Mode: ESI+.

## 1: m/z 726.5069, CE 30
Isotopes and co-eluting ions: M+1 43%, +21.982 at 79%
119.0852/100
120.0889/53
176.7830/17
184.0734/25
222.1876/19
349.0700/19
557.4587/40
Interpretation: A weak lead: PC 32:3;O, C40H74NO9P, [M+H-H2O]+. Retention time: 7.9 min.

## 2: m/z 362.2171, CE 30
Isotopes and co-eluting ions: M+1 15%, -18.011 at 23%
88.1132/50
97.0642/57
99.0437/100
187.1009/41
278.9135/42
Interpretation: Ion formula probably C17H32NO7+. Retention time: 7.9 min.
Possible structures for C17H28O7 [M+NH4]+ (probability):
  [6-oxo-6-(2-prop-2-enoyloxyethoxy)hexyl] 6-hydroxyhexanoate, C=CC(=O)OCCOC(=O)CCCCCOC(=O)CCCCCO 34%
  other 66%

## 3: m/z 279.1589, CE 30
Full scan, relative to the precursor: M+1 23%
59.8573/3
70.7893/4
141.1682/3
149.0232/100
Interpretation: Ion formula C16H23O4+; adduct and structure open. Class: Benzene and substituted derivatives. This scan alone may not settle the call. Retention time: 7.9 min.
Possible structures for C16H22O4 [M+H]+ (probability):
  Dibutyl phthalate, CCCCOC(=O)c1ccccc1C(=O)OCCCC 23%
  Diisobutyl phthalate, CC(C)COC(=O)c1ccccc1C(=O)OCC(C)C 8%
  Octyl hydrogen phthalate, CCCCCCCCOC(=O)c1ccccc1C(=O)O 7%
  MEHP, CCCCC(CC)COC(=O)c1ccccc1C(=O)O 3%
  other 59%

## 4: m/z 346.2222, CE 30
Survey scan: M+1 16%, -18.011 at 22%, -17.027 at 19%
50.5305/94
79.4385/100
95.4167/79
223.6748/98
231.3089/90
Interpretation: Ion formula probably C17H32NO6+. This scan alone may not settle the call. Much of the strong signal is not assigned to this ion. Retention time: 7.9 min.

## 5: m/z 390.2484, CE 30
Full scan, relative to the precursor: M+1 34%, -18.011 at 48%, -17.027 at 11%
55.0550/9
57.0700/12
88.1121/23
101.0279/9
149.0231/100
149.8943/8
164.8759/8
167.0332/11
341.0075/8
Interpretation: By mass alone: 88.1121 C5H14N+, 57.0700 C4H9+. Formula: undetermined. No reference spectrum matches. Retention time: 7.9 min.

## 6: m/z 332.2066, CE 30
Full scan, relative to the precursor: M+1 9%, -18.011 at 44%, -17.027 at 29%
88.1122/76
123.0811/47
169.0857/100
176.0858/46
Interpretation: Ion formula probably C16H30NO6+. This scan alone may not settle the call. Retention time: 7.9 min.

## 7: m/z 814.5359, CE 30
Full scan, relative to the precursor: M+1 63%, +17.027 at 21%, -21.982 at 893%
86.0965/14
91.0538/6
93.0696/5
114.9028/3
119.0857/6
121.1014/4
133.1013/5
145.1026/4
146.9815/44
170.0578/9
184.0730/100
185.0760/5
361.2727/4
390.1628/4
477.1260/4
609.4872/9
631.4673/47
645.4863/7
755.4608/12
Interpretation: Neutral losses: C3H9N to 755.4608. Ion formula C45H78NNaO8P+; adduct and structure open. Class: Glycerophospholipids. This scan alone may not settle the call. Retention time: 7.9 min.

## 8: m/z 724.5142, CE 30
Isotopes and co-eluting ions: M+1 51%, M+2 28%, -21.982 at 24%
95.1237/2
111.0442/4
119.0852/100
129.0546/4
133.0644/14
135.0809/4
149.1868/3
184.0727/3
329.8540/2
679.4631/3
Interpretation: By mass alone: 119.0852 C9H11+. Candidate ion formulas, none certain: C44H70NO7+ (score 0.58, explains 70%). The first would be C44H69NO7 as [M+H]+. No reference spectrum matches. Retention time: 7.9 min.

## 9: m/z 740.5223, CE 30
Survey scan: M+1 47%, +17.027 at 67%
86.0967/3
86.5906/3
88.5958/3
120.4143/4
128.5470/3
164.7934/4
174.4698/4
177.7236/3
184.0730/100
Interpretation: C41H75NO8P+; most likely C41H74NO8P as [M+H]+. No structure assigned. Class: Glycerophospholipids. Retention time: 7.9 min.

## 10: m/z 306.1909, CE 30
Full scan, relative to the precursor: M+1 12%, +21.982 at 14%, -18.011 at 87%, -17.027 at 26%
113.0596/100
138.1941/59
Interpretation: Ion formula probably C14H28NO6+. This scan alone may not settle the call. Retention time: 7.9 min.

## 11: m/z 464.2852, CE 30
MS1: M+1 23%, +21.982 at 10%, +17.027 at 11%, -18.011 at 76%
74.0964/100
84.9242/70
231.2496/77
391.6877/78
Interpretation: Ion formula probably C22H42NO9+. This ion alone may not settle the call. Much of the strong signal is not assigned to this ion. Retention time: 7.9 min.

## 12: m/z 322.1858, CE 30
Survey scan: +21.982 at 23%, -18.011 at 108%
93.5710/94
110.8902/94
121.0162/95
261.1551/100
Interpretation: Ion formula probably C14H28NO7+. This scan alone may not settle the call. Retention time: 7.9 min.

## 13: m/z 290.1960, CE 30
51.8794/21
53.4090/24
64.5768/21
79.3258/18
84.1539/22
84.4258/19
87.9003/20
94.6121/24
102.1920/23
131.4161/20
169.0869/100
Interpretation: Ion formula probably C14H28NO5+. This scan alone may not settle the call. Much of the strong signal is not assigned to this ion. The spectrum may be mixed. Retention time: 7.9 min.

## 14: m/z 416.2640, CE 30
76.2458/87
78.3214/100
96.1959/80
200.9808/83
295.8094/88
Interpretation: Ion formula probably C21H38NO7+. This ion alone may not settle the call. Much of the strong signal is not assigned to this ion. The spectrum may be mixed. Retention time: 7.9 min.

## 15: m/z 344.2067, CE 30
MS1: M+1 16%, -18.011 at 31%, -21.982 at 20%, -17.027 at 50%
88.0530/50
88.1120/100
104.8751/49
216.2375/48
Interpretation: Ion formula probably C17H30NO6+. This ion alone may not settle the call. Retention time: 7.9 min.

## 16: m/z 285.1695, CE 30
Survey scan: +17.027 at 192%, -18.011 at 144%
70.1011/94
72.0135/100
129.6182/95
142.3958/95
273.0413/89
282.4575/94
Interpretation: Ion formula probably C15H25O5+. This ion alone may not settle the call. Much of the strong signal is not assigned to this ion. Retention time: 7.9 min.

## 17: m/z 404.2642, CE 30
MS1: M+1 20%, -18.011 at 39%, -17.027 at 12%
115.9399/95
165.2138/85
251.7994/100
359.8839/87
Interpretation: Ion formula probably C20H38NO7+. This scan alone may not settle the call. Much of the strong signal is not assigned to this ion. Retention time: 7.9 min.

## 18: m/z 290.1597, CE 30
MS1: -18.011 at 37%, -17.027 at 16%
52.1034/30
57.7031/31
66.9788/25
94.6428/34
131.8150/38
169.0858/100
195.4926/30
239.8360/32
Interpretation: Ion formula C13H24NO6+; adduct and structure open. This scan alone may not settle the call. Much of the strong signal is not assigned to this ion. Retention time: 7.9 min.

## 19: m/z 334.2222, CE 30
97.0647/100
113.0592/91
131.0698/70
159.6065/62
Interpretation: Ion formula C16H32NO6+; adduct and structure open. The spectrum may be mixed. Retention time: 7.9 min.

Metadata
Species: Caenorhabditis elegans
MS platform: Thermo Orbitrap ID-X Tribrid
Study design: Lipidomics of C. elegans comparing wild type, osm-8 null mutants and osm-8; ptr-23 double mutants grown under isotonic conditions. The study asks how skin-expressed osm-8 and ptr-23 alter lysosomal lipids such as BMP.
Time: day 1 adult
Genotype: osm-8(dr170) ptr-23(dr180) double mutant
Medium: NGM plates with OP50, 51 mM NaCl
Method: positive mode lipidomics, C18
Material: whole worms (day 1 adults)
Dataset: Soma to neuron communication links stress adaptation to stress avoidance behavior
